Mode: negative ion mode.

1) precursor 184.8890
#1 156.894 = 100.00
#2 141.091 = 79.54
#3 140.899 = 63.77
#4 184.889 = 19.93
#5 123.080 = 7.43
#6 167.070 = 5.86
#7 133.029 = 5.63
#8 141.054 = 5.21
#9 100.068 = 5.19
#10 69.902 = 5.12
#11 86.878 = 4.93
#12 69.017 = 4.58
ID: Losses from the precursor: CO to 156.894, CO2 to 140.899. The spectrum may be mixed. RT = 17.6 min Energy setting: 21.5.

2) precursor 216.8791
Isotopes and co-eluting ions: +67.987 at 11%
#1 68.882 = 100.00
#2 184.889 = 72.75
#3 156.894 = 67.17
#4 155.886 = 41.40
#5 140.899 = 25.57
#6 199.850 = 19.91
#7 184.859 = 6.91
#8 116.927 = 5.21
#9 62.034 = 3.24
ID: Reads as inorganic or metal-containing ion. RT = 17.6 min Energy setting: 21.5.

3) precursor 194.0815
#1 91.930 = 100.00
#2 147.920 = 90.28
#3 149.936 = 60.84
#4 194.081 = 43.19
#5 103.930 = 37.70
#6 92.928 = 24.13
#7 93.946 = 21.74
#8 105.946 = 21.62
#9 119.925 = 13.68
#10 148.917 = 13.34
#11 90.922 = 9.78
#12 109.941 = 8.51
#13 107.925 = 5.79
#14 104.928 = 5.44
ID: Reads as inorganic or metal-containing ion. The spectrum may be mixed. RT = 17.6 min Energy setting: 21.5.

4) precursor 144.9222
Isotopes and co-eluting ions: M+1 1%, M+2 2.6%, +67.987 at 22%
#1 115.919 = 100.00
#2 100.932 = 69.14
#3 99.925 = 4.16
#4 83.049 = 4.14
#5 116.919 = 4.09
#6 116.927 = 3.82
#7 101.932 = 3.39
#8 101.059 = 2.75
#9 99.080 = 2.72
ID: Reads as inorganic or metal-containing ion. RT = 17.6 min Energy setting: 21.5.

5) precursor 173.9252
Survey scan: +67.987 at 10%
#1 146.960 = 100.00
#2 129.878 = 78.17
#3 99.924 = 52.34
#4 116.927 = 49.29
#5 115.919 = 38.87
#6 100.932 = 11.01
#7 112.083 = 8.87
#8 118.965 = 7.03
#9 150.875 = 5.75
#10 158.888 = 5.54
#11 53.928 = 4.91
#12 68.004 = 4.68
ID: Reads as inorganic or metal-containing ion. RT = 17.6 min Energy setting: 21.5.

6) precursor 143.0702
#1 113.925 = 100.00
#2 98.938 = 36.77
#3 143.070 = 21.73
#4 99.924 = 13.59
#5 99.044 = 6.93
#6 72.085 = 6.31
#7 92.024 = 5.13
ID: Reads as inorganic or metal-containing ion. The spectrum may be mixed. RT = 17.6 min Energy setting: 21.5.

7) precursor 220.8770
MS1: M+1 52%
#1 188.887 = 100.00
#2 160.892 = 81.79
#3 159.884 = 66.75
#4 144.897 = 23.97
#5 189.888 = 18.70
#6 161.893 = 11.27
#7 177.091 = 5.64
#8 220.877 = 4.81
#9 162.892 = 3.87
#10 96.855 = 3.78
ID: Reads as inorganic or metal-containing ion. RT = 17.6 min Energy setting: 21.5.

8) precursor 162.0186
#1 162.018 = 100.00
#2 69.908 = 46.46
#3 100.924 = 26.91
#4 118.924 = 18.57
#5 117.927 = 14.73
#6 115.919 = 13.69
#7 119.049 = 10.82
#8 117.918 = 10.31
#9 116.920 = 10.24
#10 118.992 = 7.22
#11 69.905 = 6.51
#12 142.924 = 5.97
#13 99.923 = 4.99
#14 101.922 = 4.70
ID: Reads as inorganic or metal-containing ion. The spectrum may be mixed. RT = 17.6 min Energy setting: 21.5.

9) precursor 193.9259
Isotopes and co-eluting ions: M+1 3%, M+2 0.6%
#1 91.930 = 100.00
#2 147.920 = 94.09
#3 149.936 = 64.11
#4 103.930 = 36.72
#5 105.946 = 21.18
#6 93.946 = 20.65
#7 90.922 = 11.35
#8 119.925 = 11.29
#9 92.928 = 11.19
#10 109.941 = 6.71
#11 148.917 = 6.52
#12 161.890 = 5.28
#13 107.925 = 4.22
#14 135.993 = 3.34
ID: Reads as inorganic or metal-containing ion. RT = 17.6 min Energy setting: 21.5.

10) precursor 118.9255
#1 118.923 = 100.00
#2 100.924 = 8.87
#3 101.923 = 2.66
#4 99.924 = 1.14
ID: Reads as inorganic or metal-containing ion. RT = 17.6 min Energy setting: 21.5.

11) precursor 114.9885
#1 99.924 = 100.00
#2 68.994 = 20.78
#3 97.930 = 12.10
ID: Reads as inorganic or metal-containing ion. This scan alone may not settle the call. The spectrum may be mixed. RT = 17.6 min Energy setting: 21.5.

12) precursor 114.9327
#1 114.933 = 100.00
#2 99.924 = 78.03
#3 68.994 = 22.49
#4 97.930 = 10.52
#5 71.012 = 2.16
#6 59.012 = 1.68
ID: Reads as inorganic or metal-containing ion. This scan alone may not settle the call. RT = 17.7 min Energy setting: 21.5.

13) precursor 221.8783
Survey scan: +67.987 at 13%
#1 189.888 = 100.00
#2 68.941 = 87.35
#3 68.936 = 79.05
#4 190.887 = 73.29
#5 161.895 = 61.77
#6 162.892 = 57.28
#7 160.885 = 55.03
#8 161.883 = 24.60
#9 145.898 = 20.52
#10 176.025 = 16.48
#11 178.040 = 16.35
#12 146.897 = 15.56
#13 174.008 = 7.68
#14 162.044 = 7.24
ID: Reads as inorganic or metal-containing ion. RT = 17.7 min Energy setting: 21.5.

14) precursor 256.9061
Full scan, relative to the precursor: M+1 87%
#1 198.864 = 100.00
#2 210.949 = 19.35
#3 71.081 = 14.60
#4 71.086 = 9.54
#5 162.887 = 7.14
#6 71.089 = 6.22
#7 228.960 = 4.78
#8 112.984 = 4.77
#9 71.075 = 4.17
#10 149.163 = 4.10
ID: Reads as inorganic or metal-containing ion. RT = 17.6 min Energy setting: 21.5.

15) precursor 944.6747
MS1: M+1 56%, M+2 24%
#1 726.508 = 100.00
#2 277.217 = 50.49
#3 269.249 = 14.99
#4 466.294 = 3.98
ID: Likely formula C55H96NO9P ([M-H]-, ion C55H95NO9P-). RT = 17.6 min Energy setting: 21.5.
Structure candidates for C55H96NO9P [M-H]-, most likely first: CCC=CCC=CCC=CCCCCCCCC(=O)NCCOP(=O)(O)OCC(COC(=O)CCCCC=CCC=CCC=CCCCCC)OC(=O)CCCCCCCCCCCCC: 0.09 | CCC=CCC=CCC=CCCCCCCCC(=O)OCC(COP(=O)(O)OCCNC(=O)CCCCCCCCCCCCC)OC(=O)CCCCC=CCC=CCC=CCCCCC: 0.06 | CCC=CCC=CCC=CCCCCCCCC(=O)OC(COC(=O)CCCCCCCCCCCCC)COP(=O)(O)OCCNC(=O)CCCCC=CCC=CCC=CCCCCC: 0.06 | not listed: 0.79
Peak assignments: 726.508 = C40H73NO8P- | 277.217 = C18H29O2- | 269.249 = C17H33O2-

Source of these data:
Source: Solanum lycopersicum
MS platform: Thermo Q Exactive Plus Orbitrap
Run details: method: C30 reversed phase, negative mode; treatment: control (no waterlogging); material: roots; strain: Moneymaker; extract: isopropanol/chloroform/methanol lipid extraction; chromatography: Reversed phase; Thermo Accucore C30 (150 x 2.1mm,2.6um)
Data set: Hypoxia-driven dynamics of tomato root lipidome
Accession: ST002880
